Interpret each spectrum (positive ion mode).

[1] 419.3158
57.071 = 531 [C4H9+]
71.086 = 1000 [C5H11+]
74.097 = 382
82.900 = 55
85.102 = 458 [C6H13+]
96.984 = 64
133.835 = 57
149.024 = 824 [C8H5O3+]
410.135 = 74
Which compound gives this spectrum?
Likely formula C26H42O4 ([M+H]+, ion C26H43O4+). Class: Benzene and substituted derivatives. Estimated probability 0.96. Elutes at 521 s.
Possible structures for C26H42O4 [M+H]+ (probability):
- Diisononyl phthalate, CC(C)CCCCCCOC(=O)c1ccccc1C(=O)OCCCCCCC(C)C (0.30)
- Bis(3,5,5-trimethylhexyl) phthalate, CC(CCOC(=O)c1ccccc1C(=O)OCCC(C)CC(C)(C)C)CC(C)(C)C (0.05)
- bis(2,4-dimethylheptyl) benzene-1,2-dicarboxylate, CCCC(C)CC(C)COC(=O)c1ccccc1C(=O)OCC(C)CC(C)CCC (0.03)
- other (0.62)

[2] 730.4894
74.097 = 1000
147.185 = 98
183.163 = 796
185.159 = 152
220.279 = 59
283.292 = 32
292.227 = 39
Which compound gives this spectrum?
Candidate ion formulas, none certain: C42H68NO9+ (67% of fragment height). Top candidate: [M+H]+ of C42H67NO9. Low-mass fragments fit 74.097 C4H12N+. Elutes at 519 s.

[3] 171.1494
55.055 = 75 [C4H7+]
72.045 = 819 [C3H6NO+]
83.086 = 256 [C6H11+]
89.072 = 1000 [C3H9N2O+]
89.941 = 107
107.951 = 98
125.962 = 72
130.967 = 146
143.086 = 50
148.977 = 403
156.094 = 73
171.149 = 937 [C9H19N2O+ (precursor)]
Annotation?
Likely formula C9H18N2O ([M+H]+, ion C9H19N2O+). Estimated probability 0.89. Elutes at 526 s.
Possible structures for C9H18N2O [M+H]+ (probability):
- 3-Cyclohexyl-1,1-dimethylurea, CN(C)C(=O)NC1CCCCC1 (0.50)
- other (0.50)

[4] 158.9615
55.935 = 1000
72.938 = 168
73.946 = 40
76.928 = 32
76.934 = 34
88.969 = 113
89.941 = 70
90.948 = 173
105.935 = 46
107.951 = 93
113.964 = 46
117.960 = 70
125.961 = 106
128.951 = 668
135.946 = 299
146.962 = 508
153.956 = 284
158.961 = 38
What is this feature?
Reads as inorganic or metal-containing ion. Estimated probability 0.80. Elutes at 534 s.

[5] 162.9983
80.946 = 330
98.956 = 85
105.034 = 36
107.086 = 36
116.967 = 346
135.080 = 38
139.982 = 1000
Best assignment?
Reads as inorganic or metal-containing ion. Estimated probability 0.80. Elutes at 524 s.

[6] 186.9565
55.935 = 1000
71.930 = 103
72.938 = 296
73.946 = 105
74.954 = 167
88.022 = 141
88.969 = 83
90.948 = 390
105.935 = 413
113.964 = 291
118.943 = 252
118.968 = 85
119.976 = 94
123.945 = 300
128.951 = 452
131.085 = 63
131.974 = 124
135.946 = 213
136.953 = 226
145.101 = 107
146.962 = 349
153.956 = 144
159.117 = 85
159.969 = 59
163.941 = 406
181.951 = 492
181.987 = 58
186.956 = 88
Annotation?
Reads as inorganic or metal-containing ion. Estimated probability 0.80. Elutes at 524 s.

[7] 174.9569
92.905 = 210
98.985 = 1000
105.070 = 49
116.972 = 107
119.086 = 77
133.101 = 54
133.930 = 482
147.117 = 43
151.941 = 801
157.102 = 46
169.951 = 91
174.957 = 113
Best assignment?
Reads as inorganic or metal-containing ion. Estimated probability 0.80. Elutes at 530 s.

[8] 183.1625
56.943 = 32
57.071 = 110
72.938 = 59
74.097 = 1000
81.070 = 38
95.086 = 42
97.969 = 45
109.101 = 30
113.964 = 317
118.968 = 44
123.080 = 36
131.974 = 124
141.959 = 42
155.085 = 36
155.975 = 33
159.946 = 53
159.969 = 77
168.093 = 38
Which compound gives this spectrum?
Low-mass fragments fit 74.097 C4H12N+. Elutes at 533 s.

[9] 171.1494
55.055 = 99 [C4H7+]
72.045 = 854 [C3H6NO+]
83.086 = 254 [C6H11+]
89.072 = 1000 [C3H9N2O+]
89.940 = 98
97.008 = 31
107.951 = 94
125.961 = 88
130.967 = 125
143.086 = 58
148.977 = 427
156.094 = 66
171.150 = 890 [C9H19N2O+ (precursor)]
Best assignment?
Likely formula C9H18N2O ([M+H]+, ion C9H19N2O+). Estimated probability 0.89. Elutes at 521 s.
Possible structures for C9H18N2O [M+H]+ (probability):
- 3-Cyclohexyl-1,1-dimethylurea, CN(C)C(=O)NC1CCCCC1 (0.50)
- other (0.50)

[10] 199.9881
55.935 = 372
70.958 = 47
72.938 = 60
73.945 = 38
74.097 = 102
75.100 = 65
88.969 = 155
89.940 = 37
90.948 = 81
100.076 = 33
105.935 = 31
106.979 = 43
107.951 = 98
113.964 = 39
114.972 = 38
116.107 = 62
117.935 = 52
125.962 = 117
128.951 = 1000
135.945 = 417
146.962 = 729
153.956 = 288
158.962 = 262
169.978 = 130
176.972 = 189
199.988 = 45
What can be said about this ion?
Reads as inorganic or metal-containing ion. Estimated probability 0.80. Elutes at 529 s.

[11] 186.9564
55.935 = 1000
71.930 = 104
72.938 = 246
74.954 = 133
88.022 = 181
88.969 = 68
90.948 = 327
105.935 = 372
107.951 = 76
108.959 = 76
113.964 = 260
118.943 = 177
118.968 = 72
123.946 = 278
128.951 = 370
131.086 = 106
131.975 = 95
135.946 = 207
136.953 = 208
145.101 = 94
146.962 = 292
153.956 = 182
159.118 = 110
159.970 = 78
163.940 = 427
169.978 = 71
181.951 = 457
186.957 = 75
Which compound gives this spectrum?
Reads as inorganic or metal-containing ion. Estimated probability 0.80. Elutes at 529 s.

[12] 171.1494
55.055 = 73 [C4H7+]
72.045 = 826 [C3H6NO+]
83.086 = 223 [C6H11+]
89.072 = 1000 [C3H9N2O+]
89.940 = 115
107.951 = 82
125.962 = 88
130.967 = 119
143.086 = 43
148.018 = 31
148.977 = 412
156.094 = 68
171.149 = 844 [C9H19N2O+ (precursor)]
Identity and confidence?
Likely formula C9H18N2O ([M+H]+, ion C9H19N2O+). Estimated probability 0.88. Elutes at 532 s.
Possible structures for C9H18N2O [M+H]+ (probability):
- 3-Cyclohexyl-1,1-dimethylurea, CN(C)C(=O)NC1CCCCC1 (0.50)
- other (0.50)

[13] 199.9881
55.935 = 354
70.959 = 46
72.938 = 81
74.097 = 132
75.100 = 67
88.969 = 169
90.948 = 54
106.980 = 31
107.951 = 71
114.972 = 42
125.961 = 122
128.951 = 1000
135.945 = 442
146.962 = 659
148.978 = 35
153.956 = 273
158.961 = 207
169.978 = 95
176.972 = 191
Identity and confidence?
Reads as inorganic or metal-containing ion. Estimated probability 0.80. Elutes at 518 s.

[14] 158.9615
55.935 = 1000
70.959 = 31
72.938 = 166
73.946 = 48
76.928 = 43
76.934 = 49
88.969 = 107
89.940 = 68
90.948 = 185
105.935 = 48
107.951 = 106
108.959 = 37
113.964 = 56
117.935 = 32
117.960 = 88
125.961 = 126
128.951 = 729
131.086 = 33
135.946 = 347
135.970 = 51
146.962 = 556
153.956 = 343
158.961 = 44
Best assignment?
Reads as inorganic or metal-containing ion. Estimated probability 0.80. Elutes at 528 s.

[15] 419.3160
57.071 = 431 [C4H9+]
65.960 = 50
71.086 = 1000 [C5H11+]
74.097 = 185
85.102 = 485 [C6H13+]
149.024 = 846 [C8H5O3+]
193.152 = 56
224.227 = 73
264.159 = 60
270.988 = 66
373.864 = 55
Best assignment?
Likely formula C26H42O4 ([M+H]+, ion C26H43O4+). Class: Benzene and substituted derivatives. Estimated probability 0.96. Elutes at 532 s.
Possible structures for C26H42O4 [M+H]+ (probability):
- Diisononyl phthalate, CC(C)CCCCCCOC(=O)c1ccccc1C(=O)OCCCCCCC(C)C (0.30)
- Bis(3,5,5-trimethylhexyl) phthalate, CC(CCOC(=O)c1ccccc1C(=O)OCCC(C)CC(C)(C)C)CC(C)(C)C (0.05)
- bis(2,4-dimethylheptyl) benzene-1,2-dicarboxylate, CCCC(C)CC(C)COC(=O)c1ccccc1C(=O)OCC(C)CC(C)CCC (0.03)
- other (0.62)

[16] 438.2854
57.071 = 102 [C4H9+]
74.097 = 1000 [C4H12N+]
217.956 = 128
217.982 = 138
303.321 = 61
What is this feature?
Tentative composition C24H40NO6+. A better scan would help confirm this. Estimated probability 0.77. Elutes at 517 s.

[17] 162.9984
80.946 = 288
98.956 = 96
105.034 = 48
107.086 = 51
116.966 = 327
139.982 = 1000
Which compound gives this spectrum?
Reads as inorganic or metal-containing ion. Estimated probability 0.80. Elutes at 530 s.

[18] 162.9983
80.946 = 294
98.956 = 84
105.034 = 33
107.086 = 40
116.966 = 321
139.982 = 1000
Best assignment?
Reads as inorganic or metal-containing ion. Estimated probability 0.80. Elutes at 519 s.

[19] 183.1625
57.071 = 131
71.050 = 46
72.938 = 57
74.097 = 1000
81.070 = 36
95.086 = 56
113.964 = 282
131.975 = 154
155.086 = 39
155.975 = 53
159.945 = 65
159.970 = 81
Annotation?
Low-mass fragments fit 74.097 C4H12N+. Elutes at 528 s.

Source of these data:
Source given for the study: environmental samples
Instrument: Q Exactive HF
Preparation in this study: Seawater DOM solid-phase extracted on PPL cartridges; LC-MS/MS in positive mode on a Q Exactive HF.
Extract: PPL solid-phase extraction
Method: LC-MS/MS positive mode, Q Exactive HF
Material: seawater dissolved organic matter
Setting: incubation experiment E2
Title: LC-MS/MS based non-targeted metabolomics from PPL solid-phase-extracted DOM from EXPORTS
Tags: DOM, LC-MS/MS
MassIVE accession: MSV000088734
